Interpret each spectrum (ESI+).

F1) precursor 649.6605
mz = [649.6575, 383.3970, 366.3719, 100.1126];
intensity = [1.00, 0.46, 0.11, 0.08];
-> [M+H]+ of C42H84N2O2; a weak lead is N-[6-(octadecanoylamino)hexyl]octadecanamide, CCCCCCCCCCCCCCCCCC(=O)NCCCCCCNC(=O)CCCCCCCCCCCCCCCCC or something close to it. Eluted at 746 s.
Chance of each structure for C42H84N2O2 [M+H]+: 63% N-[6-(octadecanoylamino)hexyl]octadecanamide, CCCCCCCCCCCCCCCCCC(=O)NCCCCCCNC(=O)CCCCCCCCCCCCCCCCC | 37% something else
Peak formulas, by exact mass: m/z 649.6575 C42H85N2O2+ (precursor) | m/z 383.3970 C24H51N2O+ | m/z 366.3719 C24H48NO+ | m/z 100.1126 C6H14N+

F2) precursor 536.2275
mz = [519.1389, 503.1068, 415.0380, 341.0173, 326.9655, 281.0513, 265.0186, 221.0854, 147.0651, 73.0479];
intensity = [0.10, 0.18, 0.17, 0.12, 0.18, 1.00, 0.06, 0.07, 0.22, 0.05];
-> Reads as siloxane background ion. Eluted at 749 s.

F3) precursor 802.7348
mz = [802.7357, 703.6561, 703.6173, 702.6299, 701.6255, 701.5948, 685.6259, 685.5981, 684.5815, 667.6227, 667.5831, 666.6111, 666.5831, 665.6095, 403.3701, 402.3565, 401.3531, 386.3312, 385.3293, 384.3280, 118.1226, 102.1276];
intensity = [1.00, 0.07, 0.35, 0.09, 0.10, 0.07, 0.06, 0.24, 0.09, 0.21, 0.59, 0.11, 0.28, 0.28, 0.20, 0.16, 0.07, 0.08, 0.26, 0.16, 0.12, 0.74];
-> By mass alone: 118.1226 C6H16NO+, 102.1276 C6H16N+. Eluted at 750 s.

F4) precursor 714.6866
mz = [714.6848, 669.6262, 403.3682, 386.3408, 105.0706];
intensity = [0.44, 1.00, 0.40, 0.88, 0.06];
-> Tentative formulas, best first: C46H88N3O2+ (89% of fragment height). Neutral losses: C2H7N to 669.6262. By mass alone: 105.0706 C8H9+. Eluted at 744 s.

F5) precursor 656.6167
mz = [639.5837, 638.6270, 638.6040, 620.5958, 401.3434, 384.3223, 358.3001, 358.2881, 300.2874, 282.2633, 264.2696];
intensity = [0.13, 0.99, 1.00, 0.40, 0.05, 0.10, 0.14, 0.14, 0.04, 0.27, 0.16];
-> Tentative composition C40H82NO5+. Eluted at 761 s.

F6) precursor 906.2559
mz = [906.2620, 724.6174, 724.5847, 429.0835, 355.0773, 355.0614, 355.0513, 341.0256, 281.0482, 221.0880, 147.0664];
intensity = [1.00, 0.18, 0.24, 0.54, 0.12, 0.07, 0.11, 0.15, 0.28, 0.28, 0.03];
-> Reads as siloxane background ion. This scan alone may not settle the call. Eluted at 781 s.

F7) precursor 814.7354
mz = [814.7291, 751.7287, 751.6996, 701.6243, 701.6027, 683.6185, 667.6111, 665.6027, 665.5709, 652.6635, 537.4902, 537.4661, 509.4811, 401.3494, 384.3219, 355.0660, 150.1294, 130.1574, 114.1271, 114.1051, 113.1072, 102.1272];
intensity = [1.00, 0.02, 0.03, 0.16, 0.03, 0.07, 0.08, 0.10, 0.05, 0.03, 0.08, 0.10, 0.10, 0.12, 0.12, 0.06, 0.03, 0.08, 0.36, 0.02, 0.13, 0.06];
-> By mass alone: 150.1294 C10H16N+, 114.1271 C7H16N+, 113.1072 C6H13N2+, 102.1272 C6H16N+. Eluted at 767 s.

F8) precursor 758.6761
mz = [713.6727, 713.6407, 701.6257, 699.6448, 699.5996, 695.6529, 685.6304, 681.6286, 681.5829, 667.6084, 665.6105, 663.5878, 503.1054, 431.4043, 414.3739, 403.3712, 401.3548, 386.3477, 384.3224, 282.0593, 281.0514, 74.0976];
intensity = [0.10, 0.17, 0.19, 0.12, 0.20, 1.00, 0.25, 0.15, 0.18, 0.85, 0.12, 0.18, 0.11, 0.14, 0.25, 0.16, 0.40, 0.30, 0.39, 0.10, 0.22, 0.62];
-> Neutral losses: C3H9N to 699.5996, C3H9NO2 to 667.6084. By mass alone: 74.0976 C4H12N+. Eluted at 764 s.

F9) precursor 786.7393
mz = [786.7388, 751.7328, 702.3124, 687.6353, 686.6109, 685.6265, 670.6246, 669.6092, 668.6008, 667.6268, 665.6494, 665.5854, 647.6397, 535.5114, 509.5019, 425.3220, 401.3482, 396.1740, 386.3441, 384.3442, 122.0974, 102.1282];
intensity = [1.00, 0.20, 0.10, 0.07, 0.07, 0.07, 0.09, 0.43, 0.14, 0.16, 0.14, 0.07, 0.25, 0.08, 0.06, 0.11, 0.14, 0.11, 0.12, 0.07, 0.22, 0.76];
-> By mass alone: 122.0974 C8H12N+, 102.1282 C6H16N+. Eluted at 768 s.

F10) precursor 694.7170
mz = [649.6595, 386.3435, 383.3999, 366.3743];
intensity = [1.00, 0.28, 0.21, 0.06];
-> Reads as inorganic or metal-containing ion. This scan alone may not settle the call. Eluted at 746 s.

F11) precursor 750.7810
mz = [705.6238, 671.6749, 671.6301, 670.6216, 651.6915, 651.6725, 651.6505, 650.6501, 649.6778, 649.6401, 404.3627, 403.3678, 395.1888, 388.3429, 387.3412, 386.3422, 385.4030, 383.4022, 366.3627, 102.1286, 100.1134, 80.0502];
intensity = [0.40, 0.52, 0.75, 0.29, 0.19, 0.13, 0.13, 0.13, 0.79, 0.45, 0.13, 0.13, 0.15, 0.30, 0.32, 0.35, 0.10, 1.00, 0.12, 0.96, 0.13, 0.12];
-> By mass alone: 102.1286 C6H16N+, 100.1134 C6H14N+, 80.0502 C5H6N+. Eluted at 746 s.

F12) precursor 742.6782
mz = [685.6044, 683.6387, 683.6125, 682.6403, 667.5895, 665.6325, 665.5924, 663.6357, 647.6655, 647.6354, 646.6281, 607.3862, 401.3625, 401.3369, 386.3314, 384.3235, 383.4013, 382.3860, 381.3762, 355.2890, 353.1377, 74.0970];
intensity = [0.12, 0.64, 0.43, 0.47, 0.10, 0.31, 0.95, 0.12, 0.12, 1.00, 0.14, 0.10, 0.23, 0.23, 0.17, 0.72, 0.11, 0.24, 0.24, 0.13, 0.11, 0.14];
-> By mass alone: 74.0970 C4H12N+. Eluted at 768 s.

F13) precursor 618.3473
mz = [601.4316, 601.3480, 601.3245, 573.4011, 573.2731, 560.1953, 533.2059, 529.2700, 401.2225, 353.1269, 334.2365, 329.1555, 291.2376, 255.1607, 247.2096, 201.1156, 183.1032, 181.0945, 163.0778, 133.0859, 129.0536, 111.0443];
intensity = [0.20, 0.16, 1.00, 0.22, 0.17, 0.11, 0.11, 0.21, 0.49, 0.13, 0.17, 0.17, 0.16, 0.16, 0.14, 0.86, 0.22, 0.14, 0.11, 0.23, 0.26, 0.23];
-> Tentative composition C30H52NO12+. Eluted at 780 s.
Chance of each structure for C30H48O12 [M+NH4]+: 20% (AA-BD)3 cyclic, O=C1CCCCC(=O)OCCCCOC(=O)CCCCC(=O)OCCCCOC(=O)CCCCC(=O)OCCCCO1 | 80% something else
Peak formulas, by exact mass: m/z 601.3245 C30H49O12+ (NH3 lost) | m/z 529.2700 C26H41O11+ (C4H11NO lost) | m/z 334.2365 C20H32NO3+ | m/z 329.1555 C23H21O2+ | m/z 255.1607 C14H23O4+ | m/z 183.1032 C10H15O3+ | m/z 133.0859 C6H13O3+ | m/z 129.0536 C6H9O3+ | m/z 111.0443 C6H7O2+

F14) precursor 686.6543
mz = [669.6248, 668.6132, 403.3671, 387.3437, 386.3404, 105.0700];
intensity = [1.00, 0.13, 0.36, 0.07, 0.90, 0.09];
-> Ion C44H84N3O2+, likely [M+NH4]+ of C44H80N2O2; structure open. Eluted at 746 s.
Chance of each structure for C44H80N2O2 [M+NH4]+: 48% CCCCCCCCCCCCCCCCCC(=O)NCc1cccc(CNC(=O)CCCCCCCCCCCCCCCCC)c1 | 3% CCCCCCCCCCCCCCCCCC(=O)NCc1ccc(CNC(=O)CCCCCCCCCCCCCCCCC)cc1 | 49% something else
Peak formulas, by exact mass: m/z 669.6248 C44H81N2O2+ (NH3 lost) | m/z 403.3671 C26H47N2O+ | m/z 386.3404 C26H44NO+ | m/z 105.0700 C8H9+

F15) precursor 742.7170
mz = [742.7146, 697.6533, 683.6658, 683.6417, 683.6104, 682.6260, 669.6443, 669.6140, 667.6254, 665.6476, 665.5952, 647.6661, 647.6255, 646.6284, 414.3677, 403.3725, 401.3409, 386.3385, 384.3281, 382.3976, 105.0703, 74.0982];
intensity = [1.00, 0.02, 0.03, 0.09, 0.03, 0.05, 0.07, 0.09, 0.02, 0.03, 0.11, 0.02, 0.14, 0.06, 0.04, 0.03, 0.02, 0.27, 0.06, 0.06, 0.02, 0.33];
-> Neutral losses: C3H9N to 683.6417. By mass alone: 105.0703 C8H9+. Eluted at 744 s.

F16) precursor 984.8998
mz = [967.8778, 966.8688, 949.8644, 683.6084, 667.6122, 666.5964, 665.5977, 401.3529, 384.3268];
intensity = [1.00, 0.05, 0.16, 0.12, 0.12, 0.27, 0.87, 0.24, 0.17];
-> Neutral losses: NH3 to 967.8778, H2O + NH3 to 949.8644. Eluted at 778 s.

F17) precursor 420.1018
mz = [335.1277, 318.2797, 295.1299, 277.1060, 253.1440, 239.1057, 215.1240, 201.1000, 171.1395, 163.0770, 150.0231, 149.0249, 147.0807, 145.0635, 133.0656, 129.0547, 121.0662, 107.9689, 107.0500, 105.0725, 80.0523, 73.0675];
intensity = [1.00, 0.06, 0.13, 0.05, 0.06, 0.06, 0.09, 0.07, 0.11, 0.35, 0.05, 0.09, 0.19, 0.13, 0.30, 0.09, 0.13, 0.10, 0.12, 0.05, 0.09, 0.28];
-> Tentative composition C19H16F6NO3+. Eluted at 760 s.

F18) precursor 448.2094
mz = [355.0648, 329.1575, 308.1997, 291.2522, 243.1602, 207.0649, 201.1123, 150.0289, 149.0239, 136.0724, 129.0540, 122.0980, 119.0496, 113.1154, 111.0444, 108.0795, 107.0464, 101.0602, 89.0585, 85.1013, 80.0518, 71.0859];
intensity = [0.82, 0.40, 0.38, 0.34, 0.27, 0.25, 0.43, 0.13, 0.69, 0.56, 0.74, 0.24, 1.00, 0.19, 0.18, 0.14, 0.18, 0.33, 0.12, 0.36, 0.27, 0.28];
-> By mass alone: 122.0980 C8H12N+, 89.0585 C4H9O2+, 85.1013 C6H13+, 71.0859 C5H11+. Eluted at 769 s.

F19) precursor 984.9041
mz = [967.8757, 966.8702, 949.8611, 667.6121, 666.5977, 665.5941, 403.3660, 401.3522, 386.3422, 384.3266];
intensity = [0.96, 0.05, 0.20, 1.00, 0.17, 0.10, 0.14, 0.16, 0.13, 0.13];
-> Neutral losses: NH3 to 967.8757, H2O + NH3 to 949.8611. Eluted at 756 s.

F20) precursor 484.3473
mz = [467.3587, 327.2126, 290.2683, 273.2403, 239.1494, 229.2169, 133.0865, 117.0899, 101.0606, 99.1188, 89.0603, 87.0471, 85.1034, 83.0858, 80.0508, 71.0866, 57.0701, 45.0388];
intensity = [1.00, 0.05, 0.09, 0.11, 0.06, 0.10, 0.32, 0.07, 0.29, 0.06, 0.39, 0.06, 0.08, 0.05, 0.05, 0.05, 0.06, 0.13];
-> By mass alone: 89.0603 C4H9O2+, 80.0508 C5H6N+, 57.0701 C4H9+. Often a marker: 89.0603 (polyethylene glycol unit); isomers are possible. Eluted at 752 s.

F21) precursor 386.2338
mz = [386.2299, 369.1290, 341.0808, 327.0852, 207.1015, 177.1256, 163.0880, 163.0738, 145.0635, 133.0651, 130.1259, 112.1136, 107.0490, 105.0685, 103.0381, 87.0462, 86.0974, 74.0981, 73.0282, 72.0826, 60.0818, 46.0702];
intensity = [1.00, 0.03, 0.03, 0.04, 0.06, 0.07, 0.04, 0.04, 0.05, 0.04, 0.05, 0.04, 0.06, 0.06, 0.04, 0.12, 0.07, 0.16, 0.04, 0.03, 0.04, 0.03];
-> By mass alone: 112.1136 C7H14N+, 103.0381 C4H7O3+, 86.0974 C5H12N+, 74.0981 C4H12N+, 73.0282 C3H5O2+, 60.0818 C3H10N+. Often a marker: 86.0974 (leucine or isoleucine immonium); isomers are possible. Eluted at 758 s.

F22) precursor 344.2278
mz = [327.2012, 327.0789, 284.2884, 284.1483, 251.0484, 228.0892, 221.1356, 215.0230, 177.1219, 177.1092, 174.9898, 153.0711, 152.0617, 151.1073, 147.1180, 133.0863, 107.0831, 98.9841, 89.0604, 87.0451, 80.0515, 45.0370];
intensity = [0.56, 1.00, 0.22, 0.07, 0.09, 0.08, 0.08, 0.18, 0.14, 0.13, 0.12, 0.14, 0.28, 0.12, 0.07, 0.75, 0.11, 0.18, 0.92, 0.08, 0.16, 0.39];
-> Tentative composition C14H34NO8+. Eluted at 759 s.

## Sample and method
Source given for the study: unidentified soil organisms
MS platform: TripleTOF 5600
Material: soil
Method: positive mode, TripleTOF 5600
Study: Nitrogen deposition soil samples
Keywords: untargeted soil metabolomics
